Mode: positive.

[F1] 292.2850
107.070 (100%) "C4H11O3+" / 89.060 (100%) / 57.070 (41%) "C4H9+" / 71.086 (34%) "C5H11+" / 85.101 (27%) "C6H13+" / 275.258 (20%) "C16H35O3+" / 224.230 (4%) / 129.062 (3%) / 146.813 (3%) / 187.876 (3%)
What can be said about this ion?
[M+NH4]+ of C16H34O3; a weak lead is 2-(2-dodecoxyethoxy)ethanol, CCCCCCCCCCCCOCCOCCO or something close to it. Class: Organooxygen compounds. Confidence 0.57. RT 5.1 min.
Candidates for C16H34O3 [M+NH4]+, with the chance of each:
  2-(2-dodecoxyethoxy)ethanol, CCCCCCCCCCCCOCCOCCO, p=0.57
  not listed, p=0.43

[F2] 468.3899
89.060 (100%) / 133.086 (42%) / 57.070 (28%) "C4H9+" / 71.086 (25%) "C5H11+" / 85.101 (18%) "C6H13+" / 177.112 (11%) / 451.364 (8%) "C24H51O7+" / 283.175 (7%) "C12H27O7+" / 73.065 (5%) "C4H9O+" / 97.101 (4%) / 257.248 (4%) / 117.091 (3%) / 111.117 (3%) / 87.044 (2%) / 69.070 (2%) / 99.117 (2%) / 301.274 (2%) / 195.122 (2%) / 83.086 (1%) / 239.150 (1%) / 407.336 (1%) / 213.221 (1%)
Best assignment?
[M+NH4]+ of C24H50O7; a weak lead is Hexaethylene glycol monododecyl ether, CCCCCCCCCCCCOCCOCCOCCOCCOCCOCCO or something close to it. Class: Organooxygen compounds. Confidence 0.57. RT 5.3 min.
Candidates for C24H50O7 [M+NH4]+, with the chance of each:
  Hexaethylene glycol monododecyl ether, CCCCCCCCCCCCOCCOCCOCCOCCOCCOCCO, p=0.57
  not listed, p=0.43

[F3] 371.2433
57.070 (100%) "C4H9+" / 97.101 (93%) "C7H13+" / 125.096 (79%) "C8H13O+" / 268.264 (65%) / 371.242 (51%) "precursor" / 189.112 (48%) "C9H17O4+" / 127.112 (47%) "C8H15O+" / 109.101 (27%) "C8H13+" / 107.086 (24%) "C8H11+" / 67.055 (22%) "C5H7+" / 227.128 (20%) "C12H19O4+" / 83.086 (18%) "C6H11+" / 55.055 (17%) "C4H7+" / 135.080 (14%) "C9H11O+" / 171.102 (14%) "C9H15O3+" / 79.054 (8%) "C6H7+" / 69.034 (7%) "C4H5O+" / 81.070 (7%) "C6H9+" / 93.070 (7%) "C7H9+" / 149.061 (7%) / 69.070 (7%) "C5H9+" / 75.047 (6%)
Identity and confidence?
Ion formula probably C20H35O6+. RT 4.9 min.

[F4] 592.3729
89.060 (100%) "C4H9O2+" / 133.086 (45%) "C6H13O3+" / 57.070 (24%) "C4H9+" / 85.101 (21%) "C6H13+" / 71.086 (20%) "C5H11+" / 495.389 (8%) "C26H55O8+" / 177.112 (7%) "C8H17O4+" / 73.065 (7%) "C4H9O+" / 257.248 (6%) "C16H33O2+" / 97.101 (5%) "C7H13+" / 91.892 (5%) / 117.091 (5%) "C6H13O2+" / 301.274 (3%) / 426.367 (3%) / 327.204 (3%) / 216.863 (3%) / 131.861 (3%) / 111.117 (3%) / 61.974 (2%) / 69.070 (2%)
Which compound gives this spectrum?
[M+NH4]+ of C26H54O11S; a weak lead is CCCCCCCCCCCCOCCOCCOCCOCCOCCOCCOCCOS(=O)(=O)O or something close to it. Class: Organic sulfuric acids and derivatives. Confidence 0.63. RT 5.3 min.
Candidates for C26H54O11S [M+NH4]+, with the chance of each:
  CCCCCCCCCCCCOCCOCCOCCOCCOCCOCCOCCOS(=O)(=O)O, p=0.63
  not listed, p=0.37

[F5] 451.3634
89.060 (100%) / 133.086 (37%) / 71.086 (27%) "C5H11+" / 57.070 (24%) "C4H9+" / 85.101 (20%) "C6H13+" / 177.112 (7%) / 73.065 (7%) "C4H9O+" / 97.102 (5%) "C7H13+" / 227.200 (5%) "C14H27O2+" / 87.044 (3%) / 283.176 (3%) / 233.795 (3%) / 91.891 (3%) / 204.119 (2%) / 172.997 (2%) / 79.897 (2%) / 64.904 (2%) / 52.005 (2%)
Best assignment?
[M+H]+ of C24H50O7; a weak lead is Hexaethylene glycol monododecyl ether, CCCCCCCCCCCCOCCOCCOCCOCCOCCOCCO or something close to it. Class: Organooxygen compounds. Confidence 0.55. RT 5.3 min.
Candidates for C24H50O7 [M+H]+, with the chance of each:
  Hexaethylene glycol monododecyl ether, CCCCCCCCCCCCOCCOCCOCCOCCOCCOCCO, p=0.55
  not listed, p=0.45

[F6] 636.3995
89.060 (100%) "C4H9O2+" / 133.086 (48%) "C6H13O3+" / 71.086 (22%) "C5H11+" / 57.070 (21%) "C4H9+" / 85.101 (17%) "C6H13+" / 177.112 (12%) "C8H17O4+" / 539.416 (9%) "C28H59O9+" / 73.065 (6%) "C4H9O+" / 257.248 (6%) "C16H33O2+" / 117.091 (5%) "C6H13O2+" / 97.101 (3%) / 371.229 (3%) / 111.117 (3%) / 301.274 (3%) / 213.221 (3%) / 217.910 (3%) / 83.086 (3%) / 189.842 (2%) / 367.138 (2%) / 596.432 (2%) / 193.943 (2%) / 227.203 (2%)
Annotation?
Likely formula C28H58O12S ([M+NH4]+, ion C28H62NO12S+). Class: Organic sulfuric acids and derivatives. Confidence 0.82. RT 5.3 min.
Candidates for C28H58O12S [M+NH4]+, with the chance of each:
  CCCCCCCCCCCCOCCOCCOCCOCCOCCOCCOCCOCCOS(=O)(=O)O, p=0.50
  not listed, p=0.50

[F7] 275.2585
89.060 (100%) / 57.070 (71%) "C4H9+" / 107.070 (68%) "C4H11O3+" / 71.086 (55%) "C5H11+" / 85.101 (31%) "C6H13+" / 200.761 (3%) / 208.830 (3%) / 81.014 (3%) / 168.798 (3%) / 69.988 (2%)
Annotation?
[M+H]+ of C16H34O3; a weak lead is 2-(2-dodecoxyethoxy)ethanol, CCCCCCCCCCCCOCCOCCO or something close to it. Class: Organooxygen compounds. Confidence 0.51. RT 5.1 min.
Candidates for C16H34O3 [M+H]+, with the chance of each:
  2-(2-dodecoxyethoxy)ethanol, CCCCCCCCCCCCOCCOCCO, p=0.45
  not listed, p=0.55

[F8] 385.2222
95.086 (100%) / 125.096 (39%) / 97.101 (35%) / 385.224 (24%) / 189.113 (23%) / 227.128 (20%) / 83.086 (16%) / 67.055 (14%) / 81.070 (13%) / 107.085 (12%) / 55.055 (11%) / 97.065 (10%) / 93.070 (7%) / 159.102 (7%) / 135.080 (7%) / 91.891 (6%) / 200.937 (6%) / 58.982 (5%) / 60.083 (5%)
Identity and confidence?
Ranked ion formulas (unconfirmed): C20H33O7+ (78% of fragment height). Under C20H33O7+: fragments: 227.128 C12H19O4+, 189.113 C9H17O4+, 159.102 C8H15O3+, 135.080 C9H11O+, 125.096 C8H13O+, 107.085 C8H11+, 97.101 C7H13+, 97.065 C6H9O+, 95.086 C7H11+, 93.070 C7H9+, 83.086 C6H11+, 81.070 C6H9+, 67.055 C5H7+, 55.055 C4H7+. RT 4.7 min.

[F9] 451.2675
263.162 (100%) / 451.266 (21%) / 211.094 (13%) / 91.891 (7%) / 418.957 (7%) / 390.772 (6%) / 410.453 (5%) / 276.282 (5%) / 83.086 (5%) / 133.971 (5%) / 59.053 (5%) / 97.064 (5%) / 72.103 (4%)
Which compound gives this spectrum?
Ranked ion formulas (unconfirmed): C23H40NaO7+ (49% of fragment height). RT 4.8 min.

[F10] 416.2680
89.060 (100%) "C4H9O2+" / 151.097 (73%) "C6H15O4+" / 319.285 (66%) "C18H39O4+" / 133.086 (30%) "C6H13O3+" / 71.086 (23%) "C5H11+" / 57.070 (22%) "C4H9+" / 85.101 (15%) "C6H13+" / 107.070 (5%) "C4H11O3+" / 257.247 (3%) / 97.101 (3%) / 73.065 (2%) / 99.117 (2%) / 69.070 (1%) / 111.117 (1%)
What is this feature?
[M+NH4]+ of C18H38O7S; a weak lead is 2-[2-(2-dodecoxyethoxy)ethoxy]ethyl hydrogen sulfate, CCCCCCCCCCCCOCCOCCOCCOS(=O)(=O)O or something close to it. Class: Organic sulfuric acids and derivatives. Confidence 0.69. RT 5.2 min.
Candidates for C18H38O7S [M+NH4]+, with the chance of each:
  2-[2-(2-dodecoxyethoxy)ethoxy]ethyl hydrogen sulfate, CCCCCCCCCCCCOCCOCCOCCOS(=O)(=O)O, p=0.69
  not listed, p=0.31

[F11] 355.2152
107.070 (100%) "C4H11O3+" / 89.060 (51%) "C4H9O2+" / 57.070 (25%) "C4H9+" / 71.086 (17%) "C5H11+" / 85.101 (10%) "C6H13+" / 81.070 (3%) / 95.085 (3%) / 263.238 (3%) / 109.101 (3%) / 187.027 (2%) / 91.892 (2%) / 67.055 (2%) / 161.132 (2%) / 245.227 (2%) / 121.101 (2%) / 83.086 (2%) / 93.070 (2%) / 69.070 (1%) / 133.101 (1%) / 109.065 (1%) / 55.055 (1%)
Best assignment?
[M+H]+ of C16H34O6S; probably 2-(2-dodecoxyethoxy)ethyl hydrogen sulfate, CCCCCCCCCCCCOCCOCCOS(=O)(=O)O or a near isomer. Class: Organic sulfuric acids and derivatives. Confidence 0.72. RT 5.1 min.
Candidates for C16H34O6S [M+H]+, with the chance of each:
  2-(2-dodecoxyethoxy)ethyl hydrogen sulfate, CCCCCCCCCCCCOCCOCCOS(=O)(=O)O, p=0.72
  not listed, p=0.28

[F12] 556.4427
89.060 (100%) "C4H9O2+" / 133.086 (45%) "C6H13O3+" / 71.086 (24%) "C5H11+" / 57.070 (23%) "C4H9+" / 85.101 (17%) "C6H13+" / 177.112 (11%) "C8H17O4+" / 227.201 (8%) "C14H27O2+" / 73.065 (7%) "C4H9O+" / 87.044 (5%) "C4H7O2+" / 117.091 (4%) "C6H13O2+" / 257.248 (4%) / 371.229 (3%) / 69.070 (2%) / 97.101 (2%) / 111.116 (2%) / 221.139 (2%) / 99.117 (2%) / 113.133 (2%) / 131.071 (2%) / 91.890 (2%) / 301.273 (2%) / 327.200 (1%)
Annotation?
[M+NH4]+ of C28H58O9; probably Octaethylene glycol monododecyl ether, CCCCCCCCCCCCOCCOCCOCCOCCOCCOCCOCCOCCO or a near isomer. Confidence 0.74. RT 5.3 min.
Candidates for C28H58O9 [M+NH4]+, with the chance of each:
  Octaethylene glycol monododecyl ether, CCCCCCCCCCCCOCCOCCOCCOCCOCCOCCOCCOCCO, p=0.74
  not listed, p=0.26

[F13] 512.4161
89.060 (100%) "C4H9O2+" / 133.086 (48%) "C6H13O3+" / 57.070 (27%) "C4H9+" / 71.086 (24%) "C5H11+" / 85.101 (18%) "C6H13+" / 177.112 (11%) "C8H17O4+" / 73.065 (6%) "C4H9O+" / 117.091 (5%) "C6H13O2+" / 227.201 (5%) "C14H27O2+" / 257.248 (5%) "C16H33O2+" / 327.202 (4%) "C14H31O8+" / 87.044 (4%) / 97.101 (4%) / 111.117 (3%) / 495.387 (3%) / 301.275 (2%) / 99.117 (2%) / 221.139 (2%) / 69.070 (2%) / 169.195 (2%) / 107.071 (2%) / 283.176 (1%)
Identity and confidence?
[M+NH4]+ of C26H54O8; a weak lead is Dodecylheptaglycol, CCCCCCCCCCCCOCCOCCOCCOCCOCCOCCOCCO or something close to it. Class: Organooxygen compounds. Confidence 0.54. RT 5.3 min.
Candidates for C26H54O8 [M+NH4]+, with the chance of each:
  Dodecylheptaglycol, CCCCCCCCCCCCOCCOCCOCCOCCOCCOCCOCCO, p=0.54
  not listed, p=0.46

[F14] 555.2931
155.011 (100%) "C3H8O5P+" / 313.274 (67%) "C19H37O3+" / 57.070 (18%) "C4H9+" / 98.984 (18%) "H4O4P+" / 95.086 (16%) "C7H11+" / 71.086 (12%) "C5H11+" / 83.086 (11%) "C6H11+" / 81.070 (10%) "C6H9+" / 109.029 (8%) "C6H5O2+" / 109.101 (8%) "C8H13+" / 97.101 (6%) "C7H13+" / 314.907 (6%) / 123.117 (5%) "C9H15+" / 55.055 (5%) "C4H7+" / 67.054 (5%) "C5H7+" / 85.102 (5%) "C6H13+" / 424.428 (5%) / 125.096 (5%) "C8H13O+" / 81.034 (4%)
Which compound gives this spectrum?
Likely the lipid LPI 16:0 (C25H49O12P, [M+H-H2O]+). Confidence 0.82. RT 4.9 min.

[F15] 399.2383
109.101 (100%) "C8H13+" / 227.128 (68%) "C12H19O4+" / 125.096 (67%) "C8H13O+" / 97.101 (66%) "C7H13+" / 67.055 (59%) "C5H7+" / 399.238 (44%) "precursor" / 189.112 (43%) "C9H17O4+" / 83.086 (31%) "C6H11+" / 107.086 (21%) "C8H11+" / 81.070 (20%) "C6H9+" / 173.117 (19%) "C9H17O3+" / 55.055 (17%) "C4H7+" / 171.102 (16%) "C9H15O3+" / 95.086 (14%) "C7H11+" / 153.091 (8%) "C9H13O2+" / 111.080 (8%) "C7H11O+" / 69.034 (6%) "C4H5O+" / 162.897 (6%) / 108.019 (6%) / 91.054 (6%) "C7H7+"
What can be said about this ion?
Composition C21H35O7+; not identified further. A better scan would help confirm this. Confidence 0.92. RT 5.0 min.

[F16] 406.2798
201.149 (100%) "C11H21O3+" / 245.139 (68%) "C12H21O5+" / 227.128 (57%) / 189.112 (29%) "C9H17O4+" / 371.243 (28%) "C20H35O6+" / 125.096 (27%) "C8H13O+" / 57.070 (24%) "C4H9+" / 97.102 (19%) "C7H13+" / 127.112 (18%) "C8H15O+" / 171.102 (14%) "C9H15O3+" / 145.123 (8%) "C8H17O2+" / 55.055 (7%) "C4H7+" / 83.086 (5%) "C6H11+" / 67.055 (5%) "C5H7+" / 107.085 (4%) / 57.034 (4%) / 127.103 (4%) / 109.101 (4%) / 110.846 (3%) / 242.111 (3%) / 393.668 (3%) / 153.091 (3%)
Annotation?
Ion formula probably C20H40NO7+. RT 4.9 min.

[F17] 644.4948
89.060 (100%) "C4H9O2+" / 133.086 (42%) "C6H13O3+" / 57.070 (30%) "C4H9+" / 71.086 (24%) "C5H11+" / 85.101 (16%) "C6H13+" / 177.112 (11%) "C8H17O4+" / 73.065 (8%) "C4H9O+" / 117.092 (8%) "C6H13O2+" / 312.921 (8%) / 87.044 (6%) "C4H7O2+" / 257.248 (4%) / 111.117 (4%) / 97.101 (3%) / 213.222 (3%) / 69.071 (3%) / 301.274 (3%) / 458.405 (2%) / 131.070 (2%) / 532.876 (2%) / 118.097 (2%) / 130.123 (2%) / 202.182 (2%)
Which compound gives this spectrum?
[M+NH4]+ of C32H66O11; a weak lead is CCCCCCCCCCCCOCCOCCOCCOCCOCCOCCOCCOCCOCCOCCO or something close to it. Confidence 0.53. RT 5.4 min.
Candidates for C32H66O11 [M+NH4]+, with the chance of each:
  CCCCCCCCCCCCOCCOCCOCCOCCOCCOCCOCCOCCOCCOCCO, p=0.53
  not listed, p=0.47

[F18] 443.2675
89.060 (100%) "C4H9O2+" / 133.086 (37%) "C6H13O3+" / 195.123 (29%) "C8H19O5+" / 57.070 (28%) "C4H9+" / 363.311 (25%) "C20H43O5+" / 71.086 (24%) "C5H11+" / 85.101 (18%) "C6H13+" / 177.112 (7%) "C8H17O4+" / 107.070 (6%) "C4H11O3+" / 151.096 (5%) "C6H15O4+" / 257.249 (3%) / 97.102 (3%) / 73.065 (3%) / 111.117 (2%) / 69.071 (2%) / 363.353 (2%) / 99.117 (1%) / 87.045 (1%) / 321.928 (1%) / 427.496 (1%) / 351.302 (1%)
Which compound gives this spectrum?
[M+H]+ of C20H42O8S; a weak lead is CCCCCCCCCCCCOCCOCCOCCOCCOS(=O)(=O)O or something close to it. Class: Organic sulfuric acids and derivatives. Confidence 0.52. RT 5.2 min.
Candidates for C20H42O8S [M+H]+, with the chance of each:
  CCCCCCCCCCCCOCCOCCOCCOCCOS(=O)(=O)O, p=0.52
  not listed, p=0.48

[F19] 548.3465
89.060 (100%) "C4H9O2+" / 133.086 (39%) "C6H13O3+" / 57.070 (27%) "C4H9+" / 451.363 (25%) "C24H51O7+" / 71.086 (23%) "C5H11+" / 85.101 (15%) "C6H13+" / 177.113 (11%) "C8H17O4+" / 283.176 (7%) "C12H27O7+" / 73.065 (5%) "C4H9O+" / 257.248 (5%) "C16H33O2+" / 97.101 (4%) "C7H13+" / 312.911 (4%) / 99.117 (3%) / 301.274 (3%) / 111.117 (2%) / 117.091 (2%) / 468.386 (2%) / 69.070 (2%) / 87.044 (2%) / 83.085 (2%) / 107.070 (2%) / 169.195 (2%)
Best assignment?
[M+NH4]+ of C24H50O10S; a weak lead is CCCCCCCCCCCCOCCOCCOCCOCCOCCOCCOS(=O)(=O)O or something close to it. Class: Organic sulfuric acids and derivatives. Confidence 0.58. RT 5.3 min.
Candidates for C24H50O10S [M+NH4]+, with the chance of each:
  CCCCCCCCCCCCOCCOCCOCCOCCOCCOCCOS(=O)(=O)O, p=0.58
  not listed, p=0.42

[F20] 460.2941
89.060 (100%) "C4H9O2+" / 363.311 (65%) "C20H43O5+" / 133.086 (37%) "C6H13O3+" / 195.123 (29%) "C8H19O5+" / 57.070 (24%) "C4H9+" / 71.086 (21%) "C5H11+" / 85.101 (15%) "C6H13+" / 177.112 (9%) "C8H17O4+" / 107.070 (6%) "C4H11O3+" / 151.097 (5%) "C6H15O4+" / 73.065 (3%) / 257.248 (3%) / 97.101 (2%) / 69.070 (2%) / 99.117 (2%) / 83.086 (2%) / 111.117 (1%) / 87.044 (1%)
What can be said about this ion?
[M+NH4]+ of C20H42O8S; probably CCCCCCCCCCCCOCCOCCOCCOCCOS(=O)(=O)O or a near isomer. Class: Organic sulfuric acids and derivatives. Confidence 0.74. RT 5.2 min.
Candidates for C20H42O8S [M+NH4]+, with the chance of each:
  CCCCCCCCCCCCOCCOCCOCCOCCOS(=O)(=O)O, p=0.74
  not listed, p=0.26

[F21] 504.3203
89.060 (100%) "C4H9O2+" / 407.337 (52%) "C22H47O6+" / 133.086 (51%) "C6H13O3+" / 57.070 (27%) "C4H9+" / 71.086 (24%) "C5H11+" / 85.101 (18%) "C6H13+" / 239.149 (14%) "C10H23O6+" / 177.112 (9%) "C8H17O4+" / 257.248 (5%) "C16H33O2+" / 73.065 (4%) "C4H9O+" / 97.101 (4%) "C7H13+" / 151.097 (4%) / 111.117 (3%) / 99.117 (3%) / 301.274 (2%) / 195.123 (2%) / 117.091 (2%) / 69.070 (2%) / 87.044 (2%) / 107.071 (2%) / 83.086 (2%) / 213.222 (1%)
Annotation?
[M+NH4]+ of C22H46O9S; probably C12-alkyl-5-ethoxy-sulfate, CCCCCCCCCCCCOCCOCCOCCOCCOCCOS(=O)(=O)O or a near isomer. Class: Organic sulfuric acids and derivatives. Confidence 0.73. RT 5.2 min.
Candidates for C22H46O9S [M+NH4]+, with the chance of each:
  C12-alkyl-5-ethoxy-sulfate, CCCCCCCCCCCCOCCOCCOCCOCCOCCOS(=O)(=O)O, p=0.73
  not listed, p=0.27

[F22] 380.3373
89.060 (100%) / 133.086 (35%) / 363.311 (29%) "C20H43O5+" / 57.070 (28%) "C4H9+" / 195.123 (28%) "C8H19O5+" / 71.086 (24%) "C5H11+" / 85.101 (16%) "C6H13+" / 177.112 (7%) / 107.070 (6%) "C4H11O3+" / 151.097 (6%) "C6H15O4+" / 257.248 (3%) / 97.101 (3%) / 73.065 (2%) / 99.117 (2%) / 111.117 (2%) / 83.086 (1%) / 69.070 (1%) / 87.044 (1%) / 363.265 (1%)
Which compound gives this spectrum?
[M+NH4]+ of C20H42O5; probably 3,6,9,12-Tetraoxatetracosan-1-ol, CCCCCCCCCCCCOCCOCCOCCOCCO or a near isomer. Class: Organooxygen compounds. Confidence 0.80. RT 5.2 min.
Candidates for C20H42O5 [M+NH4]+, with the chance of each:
  3,6,9,12-Tetraoxatetracosan-1-ol, CCCCCCCCCCCCOCCOCCOCCOCCO, p=0.80
  2-[2-[2-[2-(5-methylundecoxy)ethoxy]ethoxy]ethoxy]ethanol, CCCCCCC(C)CCCCOCCOCCOCCOCCO, p=0.05
  not listed, p=0.15

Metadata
Source: Homo sapiens
Mass spectrometer: Q Exactive
Material: skin swab
Data set: Pharm vs Control Skin study
